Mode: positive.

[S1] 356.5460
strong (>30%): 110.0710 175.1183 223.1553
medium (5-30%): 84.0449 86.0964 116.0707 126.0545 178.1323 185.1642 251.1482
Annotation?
Low-mass fragments fit 116.0707 C5H10NO2+, 86.0964 C5H12N+, 84.0449 C4H6NO+. Observed at 3.4 min.

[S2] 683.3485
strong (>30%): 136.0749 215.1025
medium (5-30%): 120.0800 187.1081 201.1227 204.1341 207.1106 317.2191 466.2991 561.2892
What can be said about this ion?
Unassigned. Observed at 3.4 min.

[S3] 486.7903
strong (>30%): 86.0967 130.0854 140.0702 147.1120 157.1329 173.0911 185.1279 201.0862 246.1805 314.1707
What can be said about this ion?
Low-mass fragments fit 173.0911 C7H13N2O3+, 140.0702 C7H10NO2+, 86.0967 C5H12N+. Observed at 3.4 min.

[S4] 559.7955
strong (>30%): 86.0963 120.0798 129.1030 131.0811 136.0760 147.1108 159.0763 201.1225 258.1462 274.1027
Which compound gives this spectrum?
Low-mass fragments fit 136.0760 C8H10NO+, 131.0811 C5H11N2O2+, 86.0963 C5H12N+. Observed at 3.4 min.

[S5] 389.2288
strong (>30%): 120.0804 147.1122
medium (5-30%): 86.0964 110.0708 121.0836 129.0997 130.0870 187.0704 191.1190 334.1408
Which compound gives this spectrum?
Low-mass fragments fit 110.0708 C5H8N3+, 86.0964 C5H12N+. Observed at 3.4 min.

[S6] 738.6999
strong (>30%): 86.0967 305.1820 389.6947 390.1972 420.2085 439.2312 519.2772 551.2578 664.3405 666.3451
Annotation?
Low-mass fragments fit 86.0967 C5H12N+. Observed at 3.4 min.

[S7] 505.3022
strong (>30%): 136.0754 [C8H10NO+] 229.1543 [C11H21N2O3+]
medium (5-30%): 70.0661 86.0971 [C5H12N+] 120.0803 230.1578 249.1606
weak (<5%): 137.0791 183.1481 217.1340
Which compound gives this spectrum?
[M+H]+ of C26H40N4O6; a weak lead is CCC(C)C(NC(=O)C1CCCN1C(=O)C(NC(=O)C(N)Cc1ccc(O)cc1)C(C)CC)C(=O)O or something close to it. Confidence 0.53. Observed at 3.4 min.
Candidates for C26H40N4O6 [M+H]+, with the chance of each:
  CCC(C)C(NC(=O)C1CCCN1C(=O)C(NC(=O)C(N)Cc1ccc(O)cc1)C(C)CC)C(=O)O (38%)
  CCC(C)C(NC(=O)C1CCCN1C(=O)C(CC(C)C)NC(=O)C(N)Cc1ccc(O)cc1)C(=O)O (in silico) (3%)
  CCC(C)C(NC(=O)C(N)Cc1ccc(O)cc1)C(=O)N1CCCC1C(=O)NC(CC(C)C)C(=O)O (in silico) (3%)
  not listed (56%)

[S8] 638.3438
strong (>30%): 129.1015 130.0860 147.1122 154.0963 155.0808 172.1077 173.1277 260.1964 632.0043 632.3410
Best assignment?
Low-mass fragments fit 154.0963 C7H12N3O+, 130.0860 C6H12NO2+. Observed at 3.4 min.

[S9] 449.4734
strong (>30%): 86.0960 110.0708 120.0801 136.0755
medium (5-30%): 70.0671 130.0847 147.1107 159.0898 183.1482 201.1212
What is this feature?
Low-mass fragments fit 136.0755 C8H10NO+, 110.0708 C5H8N3+, 86.0960 C5H12N+. Observed at 3.5 min.

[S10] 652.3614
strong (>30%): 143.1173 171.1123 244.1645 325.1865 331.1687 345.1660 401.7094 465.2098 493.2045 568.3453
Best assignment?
Low-mass fragments fit 171.1123 C8H15N2O2+. Observed at 3.5 min.

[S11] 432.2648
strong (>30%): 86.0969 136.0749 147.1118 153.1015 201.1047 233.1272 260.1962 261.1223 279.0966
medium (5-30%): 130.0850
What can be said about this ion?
Low-mass fragments fit 86.0969 C5H12N+. Observed at 3.5 min.

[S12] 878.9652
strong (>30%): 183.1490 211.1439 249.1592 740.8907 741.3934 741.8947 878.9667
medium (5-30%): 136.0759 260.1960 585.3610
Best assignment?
Low-mass fragments fit 136.0759 C8H10NO+. Observed at 3.5 min.

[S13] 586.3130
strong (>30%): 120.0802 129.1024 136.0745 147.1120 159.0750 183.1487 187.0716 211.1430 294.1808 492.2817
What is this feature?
Low-mass fragments fit 159.0750 C6H11N2O3+. Observed at 3.5 min.

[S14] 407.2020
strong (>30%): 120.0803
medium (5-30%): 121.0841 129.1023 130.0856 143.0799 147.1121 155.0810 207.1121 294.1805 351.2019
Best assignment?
Low-mass fragments fit 155.0810 C7H11N2O2+. Observed at 3.5 min.

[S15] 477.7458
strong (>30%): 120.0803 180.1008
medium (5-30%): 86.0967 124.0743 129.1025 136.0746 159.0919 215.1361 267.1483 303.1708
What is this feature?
Low-mass fragments fit 86.0967 C5H12N+. Observed at 3.5 min.

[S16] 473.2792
strong (>30%): 110.0706 [C5H8N3+] 120.0796 143.1168 [C7H15N2O+]
medium (5-30%): 86.0968 [C5H12N+] 129.1020 136.0733 147.1121 185.0914 [C8H13N2O3+] 201.1235 [C9H17N2O3+] 204.1353
Identity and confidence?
Likely formula C22H40N4O5S ([M+H]+, ion C22H41N4O5S+). A better scan would help confirm this. Confidence 0.81. Observed at 3.5 min.

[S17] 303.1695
strong (>30%): 180.1014 [C10H14NO2+]
medium (5-30%): 96.0804 [C6H10N+] 120.0798 121.0873 [C8H11N+•] 124.0760 [C7H10NO+] 136.1095 138.0896 162.0894 181.1035 245.0683
Which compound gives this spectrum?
Best ion formula, uncertain: C17H23N2O3+. Confidence 0.53. Observed at 3.5 min.

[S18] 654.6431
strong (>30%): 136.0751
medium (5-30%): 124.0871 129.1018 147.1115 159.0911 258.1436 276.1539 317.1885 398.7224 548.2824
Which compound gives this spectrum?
Formula candidates: C41H84NO4+ (score 0.12, explains 36%). Low-mass fragments fit 159.0911 C10H11N2+. Observed at 3.6 min.

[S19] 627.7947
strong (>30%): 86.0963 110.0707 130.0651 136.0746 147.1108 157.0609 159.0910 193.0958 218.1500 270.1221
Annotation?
Low-mass fragments fit 159.0910 C10H11N2+, 130.0651 C9H8N+, 110.0707 C5H8N3+, 86.0963 C5H12N+. Observed at 3.6 min.

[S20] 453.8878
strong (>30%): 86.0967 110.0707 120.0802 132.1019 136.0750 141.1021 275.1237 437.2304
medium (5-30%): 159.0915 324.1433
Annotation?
Low-mass fragments fit 159.0915 C10H11N2+, 141.1021 C7H13N2O+, 132.1019 C6H14NO2+, 110.0707 C5H8N3+, 86.0967 C5H12N+. Observed at 3.6 min.

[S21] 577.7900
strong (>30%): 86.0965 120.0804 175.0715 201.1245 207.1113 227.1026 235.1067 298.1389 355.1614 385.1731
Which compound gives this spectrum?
Low-mass fragments fit 86.0965 C5H12N+. Observed at 3.6 min.

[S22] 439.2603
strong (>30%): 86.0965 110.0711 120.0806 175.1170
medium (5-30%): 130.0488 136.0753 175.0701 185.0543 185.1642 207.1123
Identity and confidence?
Low-mass fragments fit 136.0753 C8H10NO+, 130.0488 C5H8NO3+, 86.0965 C5H12N+. Observed at 3.6 min.

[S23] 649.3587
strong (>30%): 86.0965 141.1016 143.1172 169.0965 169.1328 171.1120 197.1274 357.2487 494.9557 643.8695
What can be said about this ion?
Low-mass fragments fit 86.0965 C5H12N+. Observed at 3.6 min.

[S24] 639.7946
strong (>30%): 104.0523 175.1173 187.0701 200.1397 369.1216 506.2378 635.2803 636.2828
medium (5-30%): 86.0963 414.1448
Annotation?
Low-mass fragments fit 86.0963 C5H12N+. Observed at 3.6 min.

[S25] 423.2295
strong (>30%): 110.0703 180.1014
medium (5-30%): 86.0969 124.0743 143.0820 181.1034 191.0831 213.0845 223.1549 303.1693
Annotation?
Low-mass fragments fit 110.0703 C5H8N3+, 86.0969 C5H12N+. Observed at 3.6 min.

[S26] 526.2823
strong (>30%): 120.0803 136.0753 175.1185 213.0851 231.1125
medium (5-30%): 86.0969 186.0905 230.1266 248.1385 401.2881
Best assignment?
Low-mass fragments fit 136.0753 C8H10NO+, 86.0969 C5H12N+. Observed at 3.6 min.

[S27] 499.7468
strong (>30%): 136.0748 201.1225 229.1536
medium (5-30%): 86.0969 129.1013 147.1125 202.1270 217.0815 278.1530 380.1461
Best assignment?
Low-mass fragments fit 86.0969 C5H12N+. Observed at 3.6 min.

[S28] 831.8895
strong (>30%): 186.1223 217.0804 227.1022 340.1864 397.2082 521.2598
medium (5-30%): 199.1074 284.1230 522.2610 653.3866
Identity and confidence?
No confident match or formula. Observed at 3.6 min.

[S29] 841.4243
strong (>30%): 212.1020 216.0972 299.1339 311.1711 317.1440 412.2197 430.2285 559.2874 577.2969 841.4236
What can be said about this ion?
Unassigned. Observed at 3.6 min.

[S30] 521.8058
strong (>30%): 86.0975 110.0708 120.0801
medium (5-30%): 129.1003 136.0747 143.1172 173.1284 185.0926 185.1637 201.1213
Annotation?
Low-mass fragments fit 110.0708 C5H8N3+. Observed at 3.7 min.

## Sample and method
Organism: Mus musculus
Mass spectrometer: impact
Method: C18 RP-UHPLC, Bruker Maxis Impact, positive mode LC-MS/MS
